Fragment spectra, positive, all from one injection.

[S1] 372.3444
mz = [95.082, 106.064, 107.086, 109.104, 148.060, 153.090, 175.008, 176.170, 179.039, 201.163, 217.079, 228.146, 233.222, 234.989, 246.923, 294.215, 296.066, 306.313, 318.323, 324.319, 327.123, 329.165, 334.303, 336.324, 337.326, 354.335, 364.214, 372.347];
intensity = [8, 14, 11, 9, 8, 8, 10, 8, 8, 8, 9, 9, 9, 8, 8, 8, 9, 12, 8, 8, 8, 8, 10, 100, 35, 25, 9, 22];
label = ["", "C7H8N+", "C8H11+", "", "", "C9H13O2+", "", "", "", "C15H21+", "", "", "", "", "", "", "", "C21H40N+ loss of CH6O3", "", "", "", "", "", "C22H42NO+ loss of 2 H2O", "", "C22H44NO2+ loss of H2O", "", "precursor"]
Assignment: Tentative composition C22H46NO3+. Retention 5.8 min.

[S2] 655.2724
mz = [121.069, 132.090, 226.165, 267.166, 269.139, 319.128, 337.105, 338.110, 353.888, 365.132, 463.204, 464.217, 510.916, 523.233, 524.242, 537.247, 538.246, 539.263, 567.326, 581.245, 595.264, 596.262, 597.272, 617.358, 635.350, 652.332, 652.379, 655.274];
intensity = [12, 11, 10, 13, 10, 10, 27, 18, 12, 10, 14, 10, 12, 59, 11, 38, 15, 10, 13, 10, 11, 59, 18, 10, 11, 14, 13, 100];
label = ["", "", "", "", "C14H21O5+", "", "", "", "", "C20H22NaO5+", "", "", "", "", "", "", "", "", "", "", "", "", "C33H41O10+ loss of H3NaO2", "", "", "", "", "precursor"]
Assignment: Tentative composition C33H44NaO12+. Retention 4.5 min.

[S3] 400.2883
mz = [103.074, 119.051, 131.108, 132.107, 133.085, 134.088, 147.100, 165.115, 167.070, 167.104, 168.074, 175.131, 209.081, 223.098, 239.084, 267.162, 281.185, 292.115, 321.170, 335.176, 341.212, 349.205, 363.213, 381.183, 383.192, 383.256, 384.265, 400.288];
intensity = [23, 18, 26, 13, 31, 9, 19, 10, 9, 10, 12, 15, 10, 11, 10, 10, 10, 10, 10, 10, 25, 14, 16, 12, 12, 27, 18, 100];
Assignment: Tentative composition C18H42NO8+. A better scan would help confirm this. Retention 3.6 min.

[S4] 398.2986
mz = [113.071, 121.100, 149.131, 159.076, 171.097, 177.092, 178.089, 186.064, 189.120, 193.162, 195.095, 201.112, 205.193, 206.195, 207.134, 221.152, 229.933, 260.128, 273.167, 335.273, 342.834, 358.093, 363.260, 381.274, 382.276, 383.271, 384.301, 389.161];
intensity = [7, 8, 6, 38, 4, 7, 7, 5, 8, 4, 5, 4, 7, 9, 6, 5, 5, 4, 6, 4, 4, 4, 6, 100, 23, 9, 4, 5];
label = ["C5H9N2O+", "C9H13+", "C11H17+", "C6H11N2O3+", "", "C11H13O2+", "", "", "C8H17N2O3+", "", "", "C10H17O4+", "C15H25+", "", "C8H19N2O4+", "C14H21O2+", "", "", "", "", "", "", "C21H35N2O3+ loss of H2O + NH3", "C21H37N2O4+ loss of NH3", "", "", "", ""]
Assignment: Tentative composition C21H40N3O4+. Retention 5.5 min.

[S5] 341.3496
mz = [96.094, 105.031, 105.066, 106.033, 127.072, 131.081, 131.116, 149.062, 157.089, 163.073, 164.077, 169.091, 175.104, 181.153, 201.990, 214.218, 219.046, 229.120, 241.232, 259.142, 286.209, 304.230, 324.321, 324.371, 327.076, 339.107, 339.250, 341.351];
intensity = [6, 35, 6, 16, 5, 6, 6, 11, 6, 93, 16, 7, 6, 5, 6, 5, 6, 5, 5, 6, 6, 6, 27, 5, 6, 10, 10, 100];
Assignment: Tentative composition C21H45N2O+. A better scan would help confirm this. Some main peaks are unassigned, so the spectrum may be mixed. Retention 5.7 min.

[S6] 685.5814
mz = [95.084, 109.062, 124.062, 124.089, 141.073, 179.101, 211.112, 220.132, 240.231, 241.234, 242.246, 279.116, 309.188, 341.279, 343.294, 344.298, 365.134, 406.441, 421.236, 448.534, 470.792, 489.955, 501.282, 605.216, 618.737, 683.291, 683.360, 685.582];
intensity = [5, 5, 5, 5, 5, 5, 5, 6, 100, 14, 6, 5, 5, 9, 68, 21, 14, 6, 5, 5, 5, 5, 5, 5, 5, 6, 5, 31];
label = ["C7H11+", "C2H9N2O3+", "", "", "", "C6H15N2O4+", "C15H15O+", "C13H18NO2+", "C15H30NO+", "", "C15H32NO+", "", "", "", "", "", "", "C28H56N+", "", "", "", "", "", "", "", "", "", "precursor"]
Assignment: Likely Lauramidopropyl betaine, CCCCCCCCCCCC(=O)NCCC[N+](C)(C)CC(=O)[O-] or a close isomer (C19H38N2O3, [2M+H]+). This ion alone may not settle the call. Retention 4.6 min.

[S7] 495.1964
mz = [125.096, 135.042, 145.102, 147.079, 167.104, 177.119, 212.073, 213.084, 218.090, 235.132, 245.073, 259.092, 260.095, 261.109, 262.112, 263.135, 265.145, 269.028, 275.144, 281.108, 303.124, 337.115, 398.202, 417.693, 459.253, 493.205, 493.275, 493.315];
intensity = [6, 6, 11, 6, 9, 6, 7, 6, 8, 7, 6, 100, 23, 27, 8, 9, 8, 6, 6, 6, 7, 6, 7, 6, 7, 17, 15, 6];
label = ["C8H13O+", "", "C11H13+", "C10H11O+", "", "", "", "", "", "C14H19O3+", "", "C13H16NaO4+", "", "", "", "", "C15H21O4+", "", "", "", "C17H19O5+", "", "", "", "", "", "", ""]
Assignment: Tentative composition C26H32NaO8+. This ion alone may not settle the call. Retention 4.2 min.

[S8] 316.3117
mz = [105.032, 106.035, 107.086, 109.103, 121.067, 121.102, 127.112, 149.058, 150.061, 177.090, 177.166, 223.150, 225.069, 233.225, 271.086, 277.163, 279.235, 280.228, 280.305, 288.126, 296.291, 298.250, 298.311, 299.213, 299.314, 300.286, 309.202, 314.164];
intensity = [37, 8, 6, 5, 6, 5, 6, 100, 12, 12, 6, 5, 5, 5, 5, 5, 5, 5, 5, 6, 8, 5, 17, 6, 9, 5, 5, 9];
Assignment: Tentative composition C19H40NO2+. The selected precursor is its M+2 isotope peak. Retention 5.7 min.

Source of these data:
Organism: Homo sapiens
Mass spectrometer: maXis
Material: skin swab
Title: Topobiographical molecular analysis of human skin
